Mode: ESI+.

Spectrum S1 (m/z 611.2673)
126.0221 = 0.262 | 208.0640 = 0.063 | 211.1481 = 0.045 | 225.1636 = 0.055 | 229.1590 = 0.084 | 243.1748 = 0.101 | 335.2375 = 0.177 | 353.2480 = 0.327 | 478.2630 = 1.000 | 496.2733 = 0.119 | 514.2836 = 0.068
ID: Ion C26H47N2O10S2+, likely [M+NH4]+ of C26H43NO10S2; structure open. RT = 2.6 min

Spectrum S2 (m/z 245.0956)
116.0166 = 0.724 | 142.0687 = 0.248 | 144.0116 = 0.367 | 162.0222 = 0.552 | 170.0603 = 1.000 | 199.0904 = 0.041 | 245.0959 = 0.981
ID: Ion C10H17N2O3S+, likely [M+H]+ of C10H16N2O3S; structure open. Class: Carboxylic acids and derivatives. Estimated probability 0.83. RT = 2.6 min.
Assigned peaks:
- 245.0959 C10H17N2O3S+ (precursor)
- 199.0904 C9H15N2OS+ loss of CH2O2
- 162.0222 C5H8NO3S+ loss of C5H9N
- 144.0116 C5H6NO2S+ loss of C5H11NO
- 142.0687 C7H12NS+ loss of C3H5NO3
- 116.0166 C4H6NOS+ loss of C6H11NO2

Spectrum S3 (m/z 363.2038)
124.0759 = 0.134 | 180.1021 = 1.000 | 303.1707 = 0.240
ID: Ion formula probably C18H27N4O4+. Estimated probability 0.65. RT = 2.6 min.
Assigned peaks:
- 303.1707 C17H23N2O3+ loss of CH4N2O
- 180.1021 C10H14NO2+ loss of C8H13N3O2
- 124.0759 C7H10NO+

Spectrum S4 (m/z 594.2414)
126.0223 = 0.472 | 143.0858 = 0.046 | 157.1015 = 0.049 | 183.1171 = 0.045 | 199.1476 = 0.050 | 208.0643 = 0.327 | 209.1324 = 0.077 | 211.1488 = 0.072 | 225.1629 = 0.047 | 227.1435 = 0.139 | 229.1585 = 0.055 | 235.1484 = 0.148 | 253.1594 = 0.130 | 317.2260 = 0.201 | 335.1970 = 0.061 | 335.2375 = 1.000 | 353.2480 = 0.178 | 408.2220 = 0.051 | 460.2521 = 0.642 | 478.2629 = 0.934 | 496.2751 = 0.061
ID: Ion C26H44NO10S2+, likely [M+H]+ of C26H43NO10S2; structure open. Estimated probability 0.82. RT = 2.7 min.
Assigned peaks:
- 496.2751 C26H42NO6S+ loss of H2O4S
- 353.2480 C24H33O2+
- 335.2375 C24H31O+
- 317.2260 C24H29+
- 253.1594 C18H21O+
- 235.1484 C18H19+
- 229.1585 C16H21O+
- 227.1435 C16H19O+
- 211.1488 C16H19+
- 209.1324 C16H17+
- 208.0643 C7H14NO4S+
- 199.1476 C15H19+
- 183.1171 C14H15+
- 157.1015 C12H13+
- 143.0858 C11H11+
- 126.0223 C2H8NO3S+
Possible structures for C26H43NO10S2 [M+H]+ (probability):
- CC(CCC(=O)NCCS(=O)(=O)O)C1CCC2C3C(OS(=O)(=O)O)CC4CC(=O)CCC4(C)C3CC(O)C12C (in silico) (10%)
- CC(CCC(=O)NCCS(=O)(=O)O)C1CCC2C3C(=O)CC4CC(OS(=O)(=O)O)CCC4(C)C3CC(O)C12C (in silico) (4%)
- CC(CCC(=O)NCCS(=O)(=O)O)C1CCC2C3C(O)CC4CC(=O)CCC4(C)C3CC(OS(=O)(=O)O)C12C (in silico) (3%)
- other (83%)

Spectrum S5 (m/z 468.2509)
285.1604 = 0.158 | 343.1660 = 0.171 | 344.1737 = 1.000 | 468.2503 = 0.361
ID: Candidate ion formulas, none certain: C26H34N3O5+ 0.23. RT = 2.7 min

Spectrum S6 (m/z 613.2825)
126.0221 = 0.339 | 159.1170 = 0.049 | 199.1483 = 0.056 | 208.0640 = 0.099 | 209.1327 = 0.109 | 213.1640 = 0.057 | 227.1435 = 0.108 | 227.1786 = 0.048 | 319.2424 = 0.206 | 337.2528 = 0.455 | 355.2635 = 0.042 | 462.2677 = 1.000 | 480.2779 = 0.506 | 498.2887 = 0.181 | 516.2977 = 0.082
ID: The ion is C26H49N2O10S2+. Class: Steroids and steroid derivatives. Estimated probability 0.97. RT = 2.7 min.
Assigned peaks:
- 355.2635 C24H35O2+
- 227.1435 C16H19O+
- 213.1640 C16H21+
- 208.0640 C7H14NO4S+
- 199.1483 C15H19+
- 159.1170 C12H15+
- 126.0221 C2H8NO3S+

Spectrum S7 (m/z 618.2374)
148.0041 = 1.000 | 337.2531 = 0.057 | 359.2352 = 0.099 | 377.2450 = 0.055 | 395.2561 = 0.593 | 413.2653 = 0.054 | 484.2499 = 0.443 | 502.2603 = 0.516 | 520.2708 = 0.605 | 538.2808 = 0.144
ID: Tentatively 3-Sulfocholyltaurine, CC(CCC(=O)NCCS(=O)(=O)O)C1CCC2C3C(O)CC4CC(OS(=O)(=O)O)CCC4(C)C3CC(O)C12C or a related isomer (C26H45NO10S2, [M+Na]+). Estimated probability 0.52. RT = 2.7 min.
Assigned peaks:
- 538.2808 C26H45NNaO7S+ loss of SO3
- 520.2708 C26H43NNaO6S+ loss of H2O4S
- 502.2603 C25H42O8S+•
- 484.2499 C25H40O7S+•
- 413.2653 C24H38NaO4+
Possible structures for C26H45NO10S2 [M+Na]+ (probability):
- 3-Sulfocholyltaurine, CC(CCC(=O)NCCS(=O)(=O)O)C1CCC2C3C(O)CC4CC(OS(=O)(=O)O)CCC4(C)C3CC(O)C12C (14%)
- CC(CCC(=O)NCCS(=O)(=O)O)C1CCC2C3C(OS(=O)(=O)O)CC4CC(O)CCC4(C)C3CC(O)C12C (9%)
- CC(CCC(=O)NCCS(=O)(=O)O)C1CCC2C3C(OS(=O)(=O)O)C(O)C4CC(O)CCC4(C)C3CCC12C (7%)
- other (70%)

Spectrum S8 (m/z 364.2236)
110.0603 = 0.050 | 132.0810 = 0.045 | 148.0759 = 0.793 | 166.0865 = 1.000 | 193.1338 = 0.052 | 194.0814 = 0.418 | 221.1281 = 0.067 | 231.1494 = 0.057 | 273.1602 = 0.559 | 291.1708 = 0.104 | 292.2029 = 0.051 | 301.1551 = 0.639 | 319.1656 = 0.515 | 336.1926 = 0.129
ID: Candidate ion formulas, none certain: C19H30N3O4+ 0.76. If right, neutral C19H29N3O4, [M+H]+. Under C19H30N3O4+: fragments: 336.1926 C17H26N3O4+, 319.1656 C17H23N2O4+, 301.1551 C17H21N2O3+, 292.2029 C16H26N3O2+, 291.1708 C16H23N2O3+, 273.1602 C16H21N2O2+, 231.1494 C14H19N2O+, 221.1281 C12H17N2O2+, 194.0814 C10H12NO3+, 193.1338 C11H17N2O+, 166.0865 C9H12NO2+, 148.0759 C9H10NO+, 132.0810 C9H10N+, 110.0603 C6H8NO+. Losses from the precursor: C2H4 to 336.1926, C2H7N to 319.1656, C3H9NO2 to 273.1602. RT = 2.7 min

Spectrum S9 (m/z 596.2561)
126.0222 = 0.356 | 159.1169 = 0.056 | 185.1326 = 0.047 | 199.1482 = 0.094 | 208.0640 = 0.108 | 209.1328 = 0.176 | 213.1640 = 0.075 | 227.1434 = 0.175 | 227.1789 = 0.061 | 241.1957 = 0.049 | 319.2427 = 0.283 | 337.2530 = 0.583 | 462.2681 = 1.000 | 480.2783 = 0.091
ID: The ion is C26H46NO10S2+. Estimated probability 0.97. RT = 2.7 min.
Assigned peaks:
- 337.2530 C24H33O+
- 319.2427 C24H31+
- 241.1957 C18H25+
- 227.1789 C17H23+
- 227.1434 C16H19O+
- 213.1640 C16H21+
- 209.1328 C16H17+
- 208.0640 C7H14NO4S+
- 199.1482 C15H19+
- 185.1326 C14H17+
- 159.1169 C12H15+
- 126.0222 C2H8NO3S+

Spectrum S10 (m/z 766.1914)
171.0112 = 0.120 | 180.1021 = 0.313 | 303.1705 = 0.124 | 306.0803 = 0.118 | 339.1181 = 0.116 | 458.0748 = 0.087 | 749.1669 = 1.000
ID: [M+NH4]+ of C37H36N2O9S3; best candidate, uncertain: Acid Blue 9, CCN(Cc1cccc(S(=O)(=O)O)c1)c1ccc(C(=C2C=CC(=[N+](CC)Cc3cccc(S(=O)(=O)[O-])c3)C=C2)c2ccccc2S(=O)(=O)O)cc1. Class: Benzene and substituted derivatives. Estimated probability 0.59. RT = 2.7 min.
Assigned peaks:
- 749.1669 C37H37N2O9S3+ loss of NH3
- 303.1705 C17H23N2O3+
- 180.1021 C10H14NO2+
- 171.0112 C7H7O3S+
Possible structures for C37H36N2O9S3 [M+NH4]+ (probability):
- Acid Blue 9, CCN(Cc1cccc(S(=O)(=O)O)c1)c1ccc(C(=C2C=CC(=[N+](CC)Cc3cccc(S(=O)(=O)[O-])c3)C=C2)c2ccccc2S(=O)(=O)O)cc1 (59%)
- C.I. Acid Green 5, CCN(Cc1cccc(S(=O)(=O)O)c1)c1ccc(C(=C2C=CC(=[N+](CC)Cc3cccc(S(=O)(=O)[O-])c3)C=C2)c2ccc(S(=O)(=O)O)cc2)cc1 (8%)
- CCN(Cc1ccccc1S(=O)(=O)O)c1ccc(C(=C2C=CC(=[N+](CC)Cc3ccccc3S(=O)(=O)O)C=C2)c2ccccc2S(=O)(=O)[O-])cc1 (7%)
- CCN(Cc1ccc(S(=O)(=O)O)cc1)c1ccc(C(=C2C=CC(=[N+](CC)Cc3ccc(S(=O)(=O)O)cc3)C=C2)c2ccccc2S(=O)(=O)[O-])cc1 (4%)
- other (22%)

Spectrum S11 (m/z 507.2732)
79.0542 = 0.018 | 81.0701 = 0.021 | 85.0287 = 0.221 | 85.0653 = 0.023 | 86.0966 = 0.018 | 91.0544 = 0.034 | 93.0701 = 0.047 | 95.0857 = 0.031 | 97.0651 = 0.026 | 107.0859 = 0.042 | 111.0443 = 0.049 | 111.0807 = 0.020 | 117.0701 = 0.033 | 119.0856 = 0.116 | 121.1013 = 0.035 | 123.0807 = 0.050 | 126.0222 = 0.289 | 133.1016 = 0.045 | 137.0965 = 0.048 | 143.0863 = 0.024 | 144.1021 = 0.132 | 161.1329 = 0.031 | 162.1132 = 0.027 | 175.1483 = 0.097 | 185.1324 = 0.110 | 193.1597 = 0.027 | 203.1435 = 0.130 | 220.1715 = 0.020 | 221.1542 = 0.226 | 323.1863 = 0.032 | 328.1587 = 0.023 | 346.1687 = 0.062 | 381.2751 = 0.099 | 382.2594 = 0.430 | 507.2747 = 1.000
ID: Ion C23H43N2O8S+, likely [M+H]+ of C23H42N2O8S; structure open. Estimated probability 0.76. RT = 2.8 min.
Assigned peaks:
- 507.2747 C23H43N2O8S+ (precursor)
- 382.2594 C21H36NO5+ loss of C2H7NO3S
- 381.2751 C21H37N2O4+ loss of C2H6O4S
- 346.1687 C16H28NO5S+ loss of C7H15NO3
- 328.1587 C16H26NO4S+ loss of C7H17NO4
- 323.1863 C18H27O5+ loss of C5H16N2O3S
- 221.1542 C14H21O2+
- 203.1435 C14H19O+
- 193.1597 C13H21O+
- 185.1324 C14H17+
- 175.1483 C13H19+
- 162.1132 C7H16NO3+
- 161.1329 C12H17+
- 144.1021 C7H14NO2+
- 143.0863 C11H11+
- 137.0965 C9H13O+
- 133.1016 C10H13+
- 126.0222 C2H8NO3S+
- 123.0807 C8H11O+
- 121.1013 C9H13+
- 119.0856 C9H11+
- 117.0701 C9H9+
- 111.0807 C7H11O+
- 111.0443 C6H7O2+
- 107.0859 C8H11+
- 97.0651 C6H9O+
- 95.0857 C7H11+
- 93.0701 C7H9+
- 91.0544 C7H7+
- 86.0966 C5H12N+
- 85.0653 C5H9O+
- 85.0287 C4H5O2+
- 81.0701 C6H9+
- 79.0542 C6H7+
Possible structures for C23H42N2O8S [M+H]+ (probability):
- C[N+](C)(C)CC(CC(=O)[O-])OC(=O)CCCCCCCC=CCCCC(=O)NCCS(=O)(=O)O (in silico) (11%)
- other (89%)

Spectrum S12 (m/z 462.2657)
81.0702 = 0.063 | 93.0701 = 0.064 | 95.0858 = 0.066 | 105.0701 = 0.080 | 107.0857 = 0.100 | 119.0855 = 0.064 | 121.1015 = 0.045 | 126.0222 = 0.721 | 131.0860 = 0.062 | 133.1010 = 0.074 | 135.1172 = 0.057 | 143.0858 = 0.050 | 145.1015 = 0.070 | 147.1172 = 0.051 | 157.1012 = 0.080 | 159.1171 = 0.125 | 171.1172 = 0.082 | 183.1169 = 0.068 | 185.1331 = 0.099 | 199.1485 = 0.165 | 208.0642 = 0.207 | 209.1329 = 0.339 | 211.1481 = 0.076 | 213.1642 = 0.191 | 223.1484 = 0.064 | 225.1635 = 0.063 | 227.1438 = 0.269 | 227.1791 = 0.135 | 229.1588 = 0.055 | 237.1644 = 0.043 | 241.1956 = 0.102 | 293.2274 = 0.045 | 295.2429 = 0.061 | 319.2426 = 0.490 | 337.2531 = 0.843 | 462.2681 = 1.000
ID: Ion formula probably C26H40NO4S+. Possibly formed in the source. Estimated probability 0.64. RT = 2.8 min.
Assigned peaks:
- 462.2681 C26H40NO4S+ (precursor)
- 337.2531 C24H33O+ loss of C2H7NO3S
- 319.2426 C24H31+ loss of C2H9NO4S
- 295.2429 C22H31+ loss of C4H9NO4S
- 293.2274 C22H29+ loss of C4H11NO4S
- 241.1956 C18H25+
- 237.1644 C18H21+
- 229.1588 C16H21O+
- 227.1791 C17H23+
- 227.1438 C16H19O+
- 225.1635 C17H21+
- 223.1484 C17H19+
- 213.1642 C16H21+
- 211.1481 C16H19+
- 209.1329 C16H17+
- 208.0642 C7H14NO4S+
- 199.1485 C15H19+
- 185.1331 C14H17+
- 183.1169 C14H15+
- 171.1172 C13H15+
- 159.1171 C12H15+
- 157.1012 C12H13+
- 147.1172 C11H15+
- 145.1015 C11H13+
- 143.0858 C11H11+
- 135.1172 C10H15+
- 133.1010 C10H13+
- 131.0860 C10H11+
- 126.0222 C2H8NO3S+
- 121.1015 C9H13+
- 119.0855 C9H11+
- 107.0857 C8H11+
- 105.0701 C8H9+
- 95.0858 C7H11+
- 93.0701 C7H9+
- 81.0702 C6H9+

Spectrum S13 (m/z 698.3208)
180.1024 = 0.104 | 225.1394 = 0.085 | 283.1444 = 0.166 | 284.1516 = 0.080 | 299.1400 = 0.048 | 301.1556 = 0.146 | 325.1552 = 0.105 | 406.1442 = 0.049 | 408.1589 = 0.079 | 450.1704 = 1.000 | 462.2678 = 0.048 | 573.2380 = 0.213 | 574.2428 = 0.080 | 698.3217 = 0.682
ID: Ion formula probably C35H48N5O8S+. Estimated probability 0.74. RT = 2.8 min.
Assigned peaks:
- 698.3217 C35H48N5O8S+ (precursor)
- 573.2380 C28H37N4O7S+ loss of C7H11NO
- 450.1704 C21H28N3O6S+
- 408.1589 C19H26N3O5S+
- 406.1442 C19H24N3O5S+
- 284.1516 C15H18N5O+
- 225.1394 C15H17N2+
- 180.1024 C10H14NO2+
Possible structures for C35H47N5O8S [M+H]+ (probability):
- C=CC1=C(C)C(Cc2[nH]c(Cc3[nH]c(CC4NC(=O)C(CC)=C4C)c(C)c3CCC(=O)O)c(CCC(=O)NCCS(=O)(=O)O)c2C)NC1=O (in silico) (15%)
- other (85%)

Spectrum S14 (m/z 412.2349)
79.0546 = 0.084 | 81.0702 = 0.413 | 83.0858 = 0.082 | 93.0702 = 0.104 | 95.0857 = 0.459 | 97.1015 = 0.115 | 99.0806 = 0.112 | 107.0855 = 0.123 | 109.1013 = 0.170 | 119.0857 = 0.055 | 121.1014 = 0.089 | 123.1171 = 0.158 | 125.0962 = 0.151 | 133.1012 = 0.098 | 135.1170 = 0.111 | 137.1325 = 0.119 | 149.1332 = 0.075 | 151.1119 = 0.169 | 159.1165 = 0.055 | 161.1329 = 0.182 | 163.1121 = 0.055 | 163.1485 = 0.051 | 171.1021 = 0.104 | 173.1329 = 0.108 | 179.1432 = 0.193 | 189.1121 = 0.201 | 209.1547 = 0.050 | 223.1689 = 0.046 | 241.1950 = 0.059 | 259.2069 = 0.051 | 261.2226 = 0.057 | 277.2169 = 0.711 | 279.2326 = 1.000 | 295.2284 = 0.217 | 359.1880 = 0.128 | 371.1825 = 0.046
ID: Ion formula probably C18H38NO7S+. Estimated probability 0.72. RT = 3.0 min.
Assigned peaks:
- 359.1880 C18H31O5S+ loss of 2 H2O + NH3
- 223.1689 C14H23O2+ loss of C4H15NO5S
- 209.1547 C13H21O2+
- 189.1121 C9H17O4+
- 179.1432 C12H19O+
- 173.1329 C13H17+
- 171.1021 C9H15O3+
- 163.1485 C12H19+
- 163.1121 C11H15O+
- 161.1329 C12H17+
- 159.1165 C12H15+
- 151.1119 C10H15O+
- 149.1332 C11H17+
- 137.1325 C10H17+
- 135.1170 C10H15+
- 133.1012 C10H13+
- 125.0962 C8H13O+
- 123.1171 C9H15+
- 121.1014 C9H13+
- 119.0857 C9H11+
- 109.1013 C8H13+
- 107.0855 C8H11+
- 99.0806 C6H11O+
- 97.1015 C7H13+
- 95.0857 C7H11+
- 93.0702 C7H9+
- 83.0858 C6H11+
- 81.0702 C6H9+
- 79.0546 C6H7+

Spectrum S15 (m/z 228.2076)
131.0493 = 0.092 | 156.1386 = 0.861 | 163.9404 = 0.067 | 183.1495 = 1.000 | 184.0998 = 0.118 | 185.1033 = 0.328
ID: Ion formula probably C12H26N3O+. The call may need more than this one scan. Estimated probability 0.71. RT = 3.0 min.
Assigned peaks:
- 183.1495 C10H19N2O+ loss of C2H7N
- 156.1386 C9H18NO+ loss of C3H8N2

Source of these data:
Organism: Mus musculus
Acquired on: Q Exactive
Preparation in this study: Fecal extracts analysed by untargeted LC-MS/MS on a Q Exactive.
Treatment: BSH active (BSH+)
Medium: high-fat diet
Material: feces
Dataset: BSH diet mouse fecal QE
